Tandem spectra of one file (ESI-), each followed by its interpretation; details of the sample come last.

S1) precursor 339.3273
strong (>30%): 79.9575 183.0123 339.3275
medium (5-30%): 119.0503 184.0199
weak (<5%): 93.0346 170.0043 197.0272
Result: Ion formula probably C22H43O2-. The spectrum may be mixed. tR 0.8 min. Energy setting: 77.

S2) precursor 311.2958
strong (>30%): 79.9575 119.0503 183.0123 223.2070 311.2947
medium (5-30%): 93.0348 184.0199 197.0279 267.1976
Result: Ion formula probably C20H39O2-. The spectrum may be mixed. tR 0.8 min. Energy setting: 77.

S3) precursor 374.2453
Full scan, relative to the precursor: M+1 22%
strong (>30%): 374.2455 [C21H32N3O3- (precursor)]
weak (<5%): 124.0765 [C7H10NO-] 232.1093 [C12H14N3O2-] 289.1797 [C16H23N3O2-•] 290.1877 [C16H24N3O2- (C5H8O lost)] 316.1677 [C17H22N3O3- (C4H10 lost)]
Result: Ion formula probably C21H32N3O3-. Confidence 0.72. tR 0.9 min. Energy setting: 77.

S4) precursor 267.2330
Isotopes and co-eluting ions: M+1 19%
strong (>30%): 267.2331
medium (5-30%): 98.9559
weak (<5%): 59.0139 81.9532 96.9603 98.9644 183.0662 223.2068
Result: The ion is C17H31O2-. Possibly formed in the source. tR 0.8 min. Energy setting: 77.

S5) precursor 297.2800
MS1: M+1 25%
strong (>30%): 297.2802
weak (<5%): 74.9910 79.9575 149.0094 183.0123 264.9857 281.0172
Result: The ion is C19H37O2-. tR 0.7 min. Energy setting: 77.

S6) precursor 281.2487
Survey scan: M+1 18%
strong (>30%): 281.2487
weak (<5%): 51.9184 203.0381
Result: The ion is C18H33O2-. A better scan would help confirm this. tR 0.9 min. Energy setting: 77.

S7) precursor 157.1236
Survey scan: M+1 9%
strong (>30%): 157.1237 [C9H17O2- (precursor)]
medium (5-30%): 59.0140 [C2H3O2- (C7H14 lost)]
weak (<5%): 54.0208
Result: Likely formula C9H18O2 ([M-H]-, ion C9H17O2-). A better scan would help confirm this. Confidence 0.82. tR 0.9 min. Energy setting: 77.

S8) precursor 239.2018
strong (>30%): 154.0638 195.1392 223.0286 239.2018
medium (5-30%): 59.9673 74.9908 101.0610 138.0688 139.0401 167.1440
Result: The ion is C15H27O2-. The spectrum may be mixed. tR 0.8 min. Energy setting: 77.

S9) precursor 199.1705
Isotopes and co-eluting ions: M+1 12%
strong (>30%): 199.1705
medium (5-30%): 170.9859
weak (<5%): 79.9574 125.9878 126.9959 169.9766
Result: The ion is C12H23O2-. tR 0.9 min. Energy setting: 77.

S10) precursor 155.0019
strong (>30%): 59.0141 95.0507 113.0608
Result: Ion formula probably C3H7O5S-. A better scan would help confirm this. tR 0.9 min. Energy setting: 77.

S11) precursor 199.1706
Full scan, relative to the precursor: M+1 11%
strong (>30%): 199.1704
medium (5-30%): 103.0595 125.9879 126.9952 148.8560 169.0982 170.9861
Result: The ion is C12H23O2-. tR 0.9 min. Energy setting: 77.

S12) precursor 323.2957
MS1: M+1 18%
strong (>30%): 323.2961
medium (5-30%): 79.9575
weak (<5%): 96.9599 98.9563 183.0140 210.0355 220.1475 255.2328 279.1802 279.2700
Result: Likely formula C21H40O2 ([M-H]-, ion C21H39O2-). tR 0.8 min. Energy setting: 77.

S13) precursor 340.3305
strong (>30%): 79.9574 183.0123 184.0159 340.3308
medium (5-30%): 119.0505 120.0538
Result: The ion is C22H43O2-. What was isolated is the M+1 isotope of that ion. The spectrum may be mixed. tR 0.8 min. Energy setting: 77.

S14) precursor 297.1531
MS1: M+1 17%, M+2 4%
strong (>30%): 79.9574 183.0123 [C8H7O3S-] 184.0159
medium (5-30%): 119.0505 [C8H7O-] 120.0537 185.0236
weak (<5%): 93.0346 [C6H5O-]
Result: Ion formula probably C16H25O3S-. The call may need more than this one scan. Confidence 0.83. tR 0.8 min. Energy setting: 77.

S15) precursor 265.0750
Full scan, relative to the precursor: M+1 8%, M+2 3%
strong (>30%): 59.0139 [C2H3O2-] 79.9576 96.9602 [HO4S-]
medium (5-30%): 85.0294 [C4H5O2-] 95.9524 102.9312
Result: Ion formula probably C10H17O6S-. Confidence 0.72. tR 0.9 min. Energy setting: 77.

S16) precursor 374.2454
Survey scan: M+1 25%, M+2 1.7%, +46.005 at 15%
strong (>30%): 374.2456 [C21H32N3O3- (precursor)]
weak (<5%): 232.1094 [C12H14N3O2-] 289.1799 [C16H23N3O2-•] 290.1877 [C16H24N3O2- (C5H8O lost)]
Result: Likely formula C21H33N3O3 ([M-H]-, ion C21H32N3O3-). Confidence 0.79. tR 0.8 min. Energy setting: 77.
Structure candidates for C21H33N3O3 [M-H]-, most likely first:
0.46 CC(C)(C)C(=O)Nc1cc(NC(=O)C(C)(C)C)cc(NC(=O)C(C)(C)C)c1
0.07 CC(C)(C)C(=O)Nc1ccc(NC(=O)C(C)(C)C)c(NC(=O)C(C)(C)C)c1
0.05 N-[3,5-bis(2-methylbutanoylamino)phenyl]-2-methylbutanamide, CCC(C)C(=O)Nc1cc(NC(=O)C(C)CC)cc(NC(=O)C(C)CC)c1
0.42 something else

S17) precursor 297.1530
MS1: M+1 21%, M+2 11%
strong (>30%): 79.9574 297.1534 [C16H25O3S- (precursor)]
medium (5-30%): 119.0504 [C8H7O-] 183.0123 [C8H7O3S-] 184.0201 [C8H8O3S-•]
weak (<5%): 59.0139 [C2H3O2-] 93.0347 [C6H5O-] 197.0283 [C9H9O3S-] 197.1552 [C12H21O2- (C4H4OS lost)] 198.0353
Result: [M-H]- of C16H26O3S; a weak lead is 4-decan-3-ylbenzenesulfonic acid, CCCCCCCC(CC)c1ccc(S(=O)(=O)O)cc1 or something close to it. Confidence 0.51. tR 0.9 min. Energy setting: 77.
Structure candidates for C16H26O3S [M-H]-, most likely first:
0.26 4-decan-3-ylbenzenesulfonic acid, CCCCCCCC(CC)c1ccc(S(=O)(=O)O)cc1
0.13 4-decan-5-ylbenzenesulfonic acid, CCCCCC(CCCC)c1ccc(S(=O)(=O)O)cc1
0.10 C10-LAS, CCCCCCC(CCC)c1ccc(S(=O)(=O)O)cc1
0.09 4-decan-2-ylbenzenesulfonic acid, CCCCCCCCC(C)c1ccc(S(=O)(=O)O)cc1
0.42 something else

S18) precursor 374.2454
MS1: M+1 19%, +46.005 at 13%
strong (>30%): 374.2455 [C21H32N3O3- (precursor)]
weak (<5%): 232.1094 [C12H14N3O2-] 289.1794 [C16H23N3O2-•] 290.1877 [C16H24N3O2- (C5H8O lost)] 316.1674 [C17H22N3O3- (C4H10 lost)]
Result: Tentatively CC(C)(C)C(=O)Nc1cc(NC(=O)C(C)(C)C)cc(NC(=O)C(C)(C)C)c1 (C21H33N3O3, [M-H]-). Confidence 0.55. tR 0.7 min. Energy setting: 77.
Structure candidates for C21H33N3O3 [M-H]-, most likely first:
0.55 CC(C)(C)C(=O)Nc1cc(NC(=O)C(C)(C)C)cc(NC(=O)C(C)(C)C)c1
0.45 something else

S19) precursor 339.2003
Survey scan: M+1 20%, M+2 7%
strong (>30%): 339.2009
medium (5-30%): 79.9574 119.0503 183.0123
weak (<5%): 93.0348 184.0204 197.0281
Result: Reads as calcium adduct ion (CaC13H35N2O3S-). Confidence 0.50. tR 0.8 min. Energy setting: 77.

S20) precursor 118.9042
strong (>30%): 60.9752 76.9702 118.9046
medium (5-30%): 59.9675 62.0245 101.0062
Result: Reads as inorganic or metal-containing ion. Confidence 0.80. tR 0.9 min. Energy setting: 77.

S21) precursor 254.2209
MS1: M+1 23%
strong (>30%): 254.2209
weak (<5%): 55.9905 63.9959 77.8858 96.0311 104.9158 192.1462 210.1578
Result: The ion is C16H29O2-. What was isolated is the M+1 isotope of that ion. tR 0.8 min. Energy setting: 77.

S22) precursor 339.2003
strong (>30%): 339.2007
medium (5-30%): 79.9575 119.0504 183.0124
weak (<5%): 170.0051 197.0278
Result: Reads as calcium adduct ion (CaC13H35N2O3S-). Confidence 0.50. The spectrum may be mixed. tR 0.7 min. Energy setting: 77.

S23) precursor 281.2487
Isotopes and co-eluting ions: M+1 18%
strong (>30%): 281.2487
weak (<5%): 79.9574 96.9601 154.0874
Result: The ion is C18H33O2-. Possibly formed in the source. tR 0.8 min. Energy setting: 77.

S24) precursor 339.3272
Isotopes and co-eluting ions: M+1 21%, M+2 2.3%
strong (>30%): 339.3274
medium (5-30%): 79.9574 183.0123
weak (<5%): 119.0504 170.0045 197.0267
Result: Ion formula probably C22H43O2-. Possibly formed in the source. tR 0.7 min. Energy setting: 77.

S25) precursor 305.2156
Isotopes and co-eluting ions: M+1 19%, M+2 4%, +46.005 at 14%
strong (>30%): 79.9575 305.2160 [C16H33O3S- (precursor)]
medium (5-30%): 80.9653 [HO3S-]
Result: Likely 1-Hexadecanesulfonic acid, CCCCCCCCCCCCCCCCS(=O)(=O)O or a close isomer (C16H34O3S, [M-H]-). Class: Organic sulfonic acids and derivatives. Confidence 0.80. tR 0.8 min. Energy setting: 77.
Structure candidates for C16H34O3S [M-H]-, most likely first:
0.80 1-Hexadecanesulfonic acid, CCCCCCCCCCCCCCCCS(=O)(=O)O
0.20 something else

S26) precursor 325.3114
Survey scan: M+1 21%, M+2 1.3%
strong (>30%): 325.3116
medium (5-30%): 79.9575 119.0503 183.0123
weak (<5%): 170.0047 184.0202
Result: Ion formula probably C21H41O2-. tR 0.7 min. Energy setting: 77.

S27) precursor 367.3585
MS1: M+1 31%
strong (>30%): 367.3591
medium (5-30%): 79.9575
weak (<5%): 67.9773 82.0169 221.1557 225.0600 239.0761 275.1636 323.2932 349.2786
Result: Ion formula probably C24H47O2-. A better scan would help confirm this. tR 0.8 min. Energy setting: 77.

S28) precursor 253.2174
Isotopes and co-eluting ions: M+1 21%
strong (>30%): 209.1548 [C13H21O2- (C3H8 lost)] 253.2174 [C16H29O2- (precursor)]
weak (<5%): 79.9575
Result: Likely formula C16H30O2 ([M-H]-, ion C16H29O2-). A better scan would help confirm this. Confidence 0.73. tR 0.9 min. Energy setting: 77.

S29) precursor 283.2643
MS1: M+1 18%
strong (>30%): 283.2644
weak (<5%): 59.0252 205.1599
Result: The ion is C18H35O2-. A better scan would help confirm this. tR 0.9 min. Energy setting: 77.

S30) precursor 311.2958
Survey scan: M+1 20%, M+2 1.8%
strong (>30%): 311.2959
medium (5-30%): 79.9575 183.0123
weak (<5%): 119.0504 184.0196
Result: Likely formula C20H40O2 ([M-H]-, ion C20H39O2-). tR 0.7 min. Energy setting: 77.

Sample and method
MS platform: Thermo Orbitrap Exploris 240
Preparation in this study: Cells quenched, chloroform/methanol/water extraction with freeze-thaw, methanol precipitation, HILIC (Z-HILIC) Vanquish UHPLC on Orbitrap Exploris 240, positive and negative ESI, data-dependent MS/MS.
Run type: pooled QC
Sample: material: Bacterial cells
Study: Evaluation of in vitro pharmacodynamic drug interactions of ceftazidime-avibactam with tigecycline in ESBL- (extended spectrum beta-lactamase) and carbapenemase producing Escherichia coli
